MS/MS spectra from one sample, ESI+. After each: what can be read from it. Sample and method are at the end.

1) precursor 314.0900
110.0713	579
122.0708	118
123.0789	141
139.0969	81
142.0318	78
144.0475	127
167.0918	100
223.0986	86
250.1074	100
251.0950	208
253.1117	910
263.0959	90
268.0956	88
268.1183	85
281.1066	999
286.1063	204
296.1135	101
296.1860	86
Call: By mass alone: 167.0918 C6H15O5+, 122.0708 C6H8N3+, 110.0713 C5H8N3+. Often a marker: 110.0713 (histidine immonium); isomers are possible. No confident formula. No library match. Retention 140 s.

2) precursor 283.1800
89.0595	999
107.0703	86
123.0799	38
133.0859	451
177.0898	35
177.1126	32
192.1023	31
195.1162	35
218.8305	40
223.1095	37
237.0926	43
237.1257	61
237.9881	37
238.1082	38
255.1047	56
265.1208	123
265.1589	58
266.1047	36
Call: By mass alone: 133.0859 C6H13O3+, 107.0703 C4H11O3+, 89.0595 C4H9O2+. Often a marker: 133.0859 (polyethylene glycol unit), 89.0595 (polyethylene glycol unit); isomers are possible. No confident formula. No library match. Retention 179 s.

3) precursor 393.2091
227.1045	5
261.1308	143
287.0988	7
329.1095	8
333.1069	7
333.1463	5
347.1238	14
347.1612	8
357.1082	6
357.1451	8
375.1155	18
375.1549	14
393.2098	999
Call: Likely Octaethylene glycol, OCCOCCOCCOCCOCCOCCOCCOCCO (C16H34O9, [M+Na]+). Another ion of the same compound would help confirm this. Retention 188 s.
Peak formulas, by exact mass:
  261.1308 C10H22NaO6+
  393.2098 C16H34NaO9+ precursor

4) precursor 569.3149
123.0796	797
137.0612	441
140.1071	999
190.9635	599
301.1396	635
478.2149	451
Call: The ion is C24H50NaO13+. Another ion of the same compound would help confirm this. Retention 354 s.

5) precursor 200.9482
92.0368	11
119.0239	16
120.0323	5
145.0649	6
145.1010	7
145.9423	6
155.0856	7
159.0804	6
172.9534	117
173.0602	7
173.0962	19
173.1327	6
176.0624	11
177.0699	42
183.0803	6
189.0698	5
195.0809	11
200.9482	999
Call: Neutral losses: CO to 172.9534. No confident formula. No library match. Retention 362 s.

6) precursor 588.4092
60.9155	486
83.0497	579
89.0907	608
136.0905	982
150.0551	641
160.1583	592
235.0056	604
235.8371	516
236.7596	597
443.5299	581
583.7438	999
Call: Tentative composition C30H55N5NaO5+. Another ion of the same compound would help confirm this. Retention 439 s.

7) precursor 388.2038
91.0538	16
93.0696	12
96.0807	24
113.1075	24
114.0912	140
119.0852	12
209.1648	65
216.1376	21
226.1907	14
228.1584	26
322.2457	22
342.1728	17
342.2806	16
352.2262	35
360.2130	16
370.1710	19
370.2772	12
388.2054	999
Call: Neutral losses: HCl to 352.2262. By mass alone: 119.0852 C9H11+, 114.0912 C6H12NO+, 113.1075 C6H13N2+, 96.0807 C6H10N+, 93.0696 C7H9+, 91.0538 C7H7+. No confident formula. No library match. Retention 540 s.

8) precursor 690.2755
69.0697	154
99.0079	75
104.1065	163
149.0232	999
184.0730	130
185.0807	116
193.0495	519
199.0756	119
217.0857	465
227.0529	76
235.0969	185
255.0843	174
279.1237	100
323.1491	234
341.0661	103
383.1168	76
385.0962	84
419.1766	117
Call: Likely formula C34H40O14 ([M+NH4]+, ion C34H44NO14+). Retention 1084 s.
Peak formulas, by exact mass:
  69.0697 C5H9+
  99.0079 C4H3O3+
  149.0232 C8H5O3+
  184.0730 C9H12O4+•
  185.0807 C9H13O4+
  193.0495 C10H9O4+
  199.0756 C13H11O2+
  217.0857 C13H13O3+
  235.0969 C13H15O4+
  323.1491 C17H23O6+
  341.0661 C18H13O7+
  419.1766 C15H31O13+

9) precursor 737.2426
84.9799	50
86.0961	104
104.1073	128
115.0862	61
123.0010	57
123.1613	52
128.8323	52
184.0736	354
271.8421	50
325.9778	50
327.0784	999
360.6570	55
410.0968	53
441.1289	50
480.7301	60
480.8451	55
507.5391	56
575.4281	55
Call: By mass alone: 115.0862 C5H11N2O+, 104.1073 C5H14NO+, 86.0961 C5H12N+. No confident formula. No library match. Retention 1186 s.

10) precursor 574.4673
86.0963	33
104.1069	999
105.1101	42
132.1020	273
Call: [M+H]+ of C32H63NO7; a weak lead is CCCCCCCCCCCCCCCCCCCCCC(=O)OCC(O)COC(OCC[N+](C)(C)C)C(=O)[O-] or something close to it. Likely class: Organonitrogen compounds. Retention 1202 s.
Peak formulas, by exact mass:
  104.1069 C5H14NO+
  132.1020 C6H14NO2+
Structure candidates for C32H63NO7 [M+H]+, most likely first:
  CCCCCCCCCCCCCCCCCCCCCC(=O)OCC(O)COC(OCC[N+](C)(C)C)C(=O)[O-], p=0.53
  not listed, p=0.47

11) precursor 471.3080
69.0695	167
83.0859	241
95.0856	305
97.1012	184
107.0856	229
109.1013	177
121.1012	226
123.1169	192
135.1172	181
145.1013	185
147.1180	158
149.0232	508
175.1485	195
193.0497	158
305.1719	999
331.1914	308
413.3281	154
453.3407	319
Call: Tentative composition C27H44NaO5+. This spectrum alone may not be enough to confirm it. Retention 1204 s.
Peak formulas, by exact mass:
  69.0695 C5H9+
  83.0859 C6H11+
  95.0856 C7H11+
  97.1012 C7H13+
  107.0856 C8H11+
  109.1013 C8H13+
  121.1012 C9H13+
  123.1169 C9H15+
  135.1172 C10H15+
  145.1013 C11H13+
  149.0232 C8H5O3+
  175.1485 C13H19+
  193.0497 C10H9O4+
  305.1719 C16H26NaO4+
Structure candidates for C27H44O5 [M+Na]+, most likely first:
  2-Deoxyecdysone, CC(C(O)CCC(C)(C)O)C1CCC2(O)C3=CC(=O)C4CC(O)CCC4(C)C3CCC12C, p=0.10
  not listed, p=0.90

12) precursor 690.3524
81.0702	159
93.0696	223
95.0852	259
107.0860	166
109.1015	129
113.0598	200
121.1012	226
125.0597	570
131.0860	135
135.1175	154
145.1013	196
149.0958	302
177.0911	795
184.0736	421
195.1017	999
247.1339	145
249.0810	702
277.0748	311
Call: By mass alone: 149.0958 C10H13O+, 145.1013 C11H13+, 125.0597 C7H9O2+, 121.1012 C9H13+, 113.0598 C6H9O2+, 109.1015 C8H13+, 95.0852 C7H11+, 93.0696 C7H9+, 81.0702 C6H9+. Formula candidates: C33H58NO10P2+, score 0.18. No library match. Retention 1213 s.

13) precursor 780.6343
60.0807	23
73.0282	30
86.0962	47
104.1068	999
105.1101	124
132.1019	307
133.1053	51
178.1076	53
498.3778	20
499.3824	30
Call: Likely formula C46H86NO8 ([M]+, ion C46H86NO8+). Likely class: Glycerolipids. Retention 1293 s.
Peak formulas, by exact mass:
  86.0962 C5H12N+
  104.1068 C5H14NO+
  132.1019 C6H14NO2+
  178.1076 C7H16NO4+

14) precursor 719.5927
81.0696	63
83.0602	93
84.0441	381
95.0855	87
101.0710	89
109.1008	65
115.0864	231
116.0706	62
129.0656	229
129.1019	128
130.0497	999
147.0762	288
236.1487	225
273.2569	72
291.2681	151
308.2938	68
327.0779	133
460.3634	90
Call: By mass alone: 147.0762 C5H11N2O3+, 130.0497 C5H8NO3+, 129.1019 C6H13N2O+, 129.0656 C5H9N2O2+, 116.0706 C5H10NO2+, 115.0864 C5H11N2O+, 109.1008 C8H13+, 101.0710 C4H9N2O+, 95.0855 C7H11+, 84.0441 C4H6NO+, 83.0602 C4H7N2+, 81.0696 C6H9+. Often a marker: 84.0441 (glutamate or glutamine fragment); isomers are possible. No confident formula. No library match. Retention 1317 s.

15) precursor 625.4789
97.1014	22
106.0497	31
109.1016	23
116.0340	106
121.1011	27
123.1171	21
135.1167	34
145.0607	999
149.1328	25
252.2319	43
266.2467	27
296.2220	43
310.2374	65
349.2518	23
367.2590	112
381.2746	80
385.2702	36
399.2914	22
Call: Tentative composition C35H65N2O7+. Retention 1349 s.
Peak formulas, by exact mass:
  116.0340 C4H6NO3+
  145.0607 C5H9N2O3+
  252.2319 C16H30NO+
  296.2220 C17H30NO3+
  310.2374 C18H32NO3+
  367.2590 C20H35N2O4+
  381.2746 C21H37N2O4+

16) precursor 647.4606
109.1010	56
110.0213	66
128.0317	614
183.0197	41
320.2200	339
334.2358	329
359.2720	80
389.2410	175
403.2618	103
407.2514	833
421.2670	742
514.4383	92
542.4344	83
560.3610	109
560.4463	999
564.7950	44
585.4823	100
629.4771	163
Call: Likely formula C35H64N2O7 ([M+Na]+, ion C35H64N2NaO7+). Likely class: Carboxylic acids and derivatives. A better scan would help confirm this. Retention 1350 s.
Peak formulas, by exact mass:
  109.1010 C8H13+
  110.0213 C3H5NNaO2+
  128.0317 C3H7NNaO3+
  320.2200 C17H31NNaO3+
  334.2358 C18H33NNaO3+
  389.2410 C20H34N2NaO4+
  407.2514 C20H36N2NaO5+
  421.2670 C21H38N2NaO5+
Structure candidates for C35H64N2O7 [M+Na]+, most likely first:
  CCCCC=CCCCCCCCC(=O)OC(CCCCCCCC)CCCCCCC(=O)NCC(=O)NC(CO)C(=O)O, p=0.20
  CC(C)CCCCCCCC=CCCC(=O)OC(CCCCCCCCCC(C)C)CC(=O)NCC(=O)NC(CO)C(=O)O (in silico), p=0.08
  CCCCCC=CCCCCCCCC(=O)OC(CCCCCCC)CCCCCCC(=O)NCC(=O)NC(CO)C(=O)O, p=0.04
  not listed, p=0.68

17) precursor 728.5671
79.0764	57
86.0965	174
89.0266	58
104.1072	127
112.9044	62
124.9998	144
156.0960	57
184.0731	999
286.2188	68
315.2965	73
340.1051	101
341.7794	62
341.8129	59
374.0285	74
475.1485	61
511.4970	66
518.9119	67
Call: By mass alone: 104.1072 C5H14NO+, 86.0965 C5H12N+. No confident formula. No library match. Retention 1364 s.

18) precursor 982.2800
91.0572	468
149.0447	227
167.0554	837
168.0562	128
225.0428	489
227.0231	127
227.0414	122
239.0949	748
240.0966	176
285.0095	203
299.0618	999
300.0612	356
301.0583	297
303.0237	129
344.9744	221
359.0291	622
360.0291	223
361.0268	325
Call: Likely siloxane background ion. Retention 1426 s.

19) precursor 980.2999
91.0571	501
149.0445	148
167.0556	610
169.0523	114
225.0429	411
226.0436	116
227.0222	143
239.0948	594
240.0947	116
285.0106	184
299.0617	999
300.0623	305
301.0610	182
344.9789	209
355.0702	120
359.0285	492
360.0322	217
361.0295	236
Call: Likely siloxane background ion. Retention 1466 s.

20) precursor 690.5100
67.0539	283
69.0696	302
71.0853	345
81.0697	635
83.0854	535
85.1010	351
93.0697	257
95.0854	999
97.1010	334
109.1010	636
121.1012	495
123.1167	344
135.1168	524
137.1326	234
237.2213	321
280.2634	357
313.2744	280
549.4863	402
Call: By mass alone: 137.1326 C10H17+, 135.1168 C10H15+, 123.1167 C9H15+, 121.1012 C9H13+, 109.1010 C8H13+, 97.1010 C7H13+, 95.0854 C7H11+, 93.0697 C7H9+, 85.1010 C6H13+, 83.0854 C6H11+, 81.0697 C6H9+, 71.0853 C5H11+, 69.0696 C5H9+, 67.0539 C5H7+. Formula candidates: C44H68NO5+, score 0.29. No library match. Retention 1493 s.

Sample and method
Source given for the study: environmental samples
Mass spectrometer: Q Exactive
Preparation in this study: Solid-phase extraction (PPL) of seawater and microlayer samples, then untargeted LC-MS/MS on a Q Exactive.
Run details: setting: seaspray mesocosm; material: total organic matter; extract: solid-phase extraction (PPL)
Dataset: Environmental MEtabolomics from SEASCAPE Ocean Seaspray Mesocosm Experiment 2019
